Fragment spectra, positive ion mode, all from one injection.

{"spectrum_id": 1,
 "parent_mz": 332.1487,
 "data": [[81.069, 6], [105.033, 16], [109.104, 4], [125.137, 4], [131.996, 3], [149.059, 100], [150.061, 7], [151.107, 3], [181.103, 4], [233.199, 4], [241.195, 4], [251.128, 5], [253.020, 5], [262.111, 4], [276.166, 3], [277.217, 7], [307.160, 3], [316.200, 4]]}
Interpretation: The ion is C18H22NO5+. A better scan would help confirm this. Confidence 0.95. It comes off at 265 s.
Fragment ions: 81.069 C6H9+; 105.033 C7H5O+; 149.059 C9H9O2+; 251.128 C14H19O4+ (loss of C4H3NO)

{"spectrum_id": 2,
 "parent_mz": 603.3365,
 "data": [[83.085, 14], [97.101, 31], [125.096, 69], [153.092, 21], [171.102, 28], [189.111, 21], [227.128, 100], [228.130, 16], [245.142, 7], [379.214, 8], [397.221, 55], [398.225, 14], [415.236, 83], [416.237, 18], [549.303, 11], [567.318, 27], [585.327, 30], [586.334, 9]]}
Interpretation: Tentative composition C30H51O12+. It comes off at 271 s.
Fragment ions: 83.085 C6H11+; 97.101 C7H13+; 125.096 C8H13O+; 153.092 C9H13O2+; 171.102 C9H15O3+; 189.111 C9H17O4+; 227.128 C12H19O4+; 397.221 C21H33O7+; 567.318 C30H47O10+ (loss of 2 H2O); 585.327 C30H49O11+ (loss of H2O)

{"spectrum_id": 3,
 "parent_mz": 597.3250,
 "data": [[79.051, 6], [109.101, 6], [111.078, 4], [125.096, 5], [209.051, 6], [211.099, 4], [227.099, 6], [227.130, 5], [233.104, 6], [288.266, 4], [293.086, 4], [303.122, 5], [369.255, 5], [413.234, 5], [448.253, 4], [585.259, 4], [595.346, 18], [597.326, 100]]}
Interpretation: Tentative composition C29H50NaO11+. Another ion of the same compound would help confirm this. It comes off at 268 s.

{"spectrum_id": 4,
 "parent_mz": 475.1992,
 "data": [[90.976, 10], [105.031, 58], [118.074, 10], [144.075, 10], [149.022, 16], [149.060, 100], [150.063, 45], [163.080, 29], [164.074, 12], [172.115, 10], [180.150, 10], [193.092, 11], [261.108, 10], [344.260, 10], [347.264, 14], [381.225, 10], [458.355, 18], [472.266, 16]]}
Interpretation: Formula: undetermined. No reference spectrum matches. It comes off at 266 s.

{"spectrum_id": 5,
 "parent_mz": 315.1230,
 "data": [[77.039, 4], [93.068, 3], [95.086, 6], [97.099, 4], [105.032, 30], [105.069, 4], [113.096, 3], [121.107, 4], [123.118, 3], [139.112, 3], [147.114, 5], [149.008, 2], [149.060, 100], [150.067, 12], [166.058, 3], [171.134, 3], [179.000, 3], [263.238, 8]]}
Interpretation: [M+H]+ of C18H18O5; a weak lead is Diethylene glycol dibenzoate, O=C(OCCOCCOC(=O)c1ccccc1)c1ccccc1 or something close to it. A better scan would help confirm this. Confidence 0.54. It comes off at 266 s.
Ranked candidates for C18H18O5 [M+H]+: Diethylene glycol dibenzoate, O=C(OCCOCCOC(=O)c1ccccc1)c1ccccc1 0.46; something else 0.54
Fragment ions: 95.086 C7H11+; 149.060 C9H9O2+; 150.067 C9H10O2+•

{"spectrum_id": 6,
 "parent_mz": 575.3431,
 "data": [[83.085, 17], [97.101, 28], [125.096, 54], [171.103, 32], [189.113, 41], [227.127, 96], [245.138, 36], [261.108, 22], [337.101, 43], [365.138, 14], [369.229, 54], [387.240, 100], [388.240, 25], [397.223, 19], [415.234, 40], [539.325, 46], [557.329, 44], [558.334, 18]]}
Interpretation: Tentative composition C29H51O11+. A better scan would help confirm this. It comes off at 266 s.

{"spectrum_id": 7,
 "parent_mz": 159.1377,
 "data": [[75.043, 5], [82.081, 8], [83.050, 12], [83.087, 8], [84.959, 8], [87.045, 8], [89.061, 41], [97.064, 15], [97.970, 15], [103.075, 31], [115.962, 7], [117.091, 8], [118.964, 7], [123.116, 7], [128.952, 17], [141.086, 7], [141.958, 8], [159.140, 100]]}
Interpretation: Neutral losses: 2 H2O to 123.116, C3H6 to 117.091, C4H8 to 103.075. Low-mass fragments fit 117.091 C6H13O2+, 103.075 C5H11O2+. Formula: undetermined. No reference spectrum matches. It comes off at 265 s.

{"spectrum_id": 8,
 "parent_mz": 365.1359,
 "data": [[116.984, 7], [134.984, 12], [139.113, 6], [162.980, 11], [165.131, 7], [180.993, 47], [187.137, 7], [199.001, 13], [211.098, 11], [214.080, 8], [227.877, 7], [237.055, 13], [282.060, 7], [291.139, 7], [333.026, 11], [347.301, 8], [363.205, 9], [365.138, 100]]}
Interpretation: Tentative composition C20H22NaO5+. It comes off at 270 s.

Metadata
Sample origin: Homo sapiens
Mass spectrometer: maXis
Study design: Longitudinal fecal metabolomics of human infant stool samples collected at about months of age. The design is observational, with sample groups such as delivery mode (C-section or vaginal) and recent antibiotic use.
Sample: extract: 90% EtOH; clinical group: vaginal birth; treatment: antibiotic use within <6 months; material: stool
Title: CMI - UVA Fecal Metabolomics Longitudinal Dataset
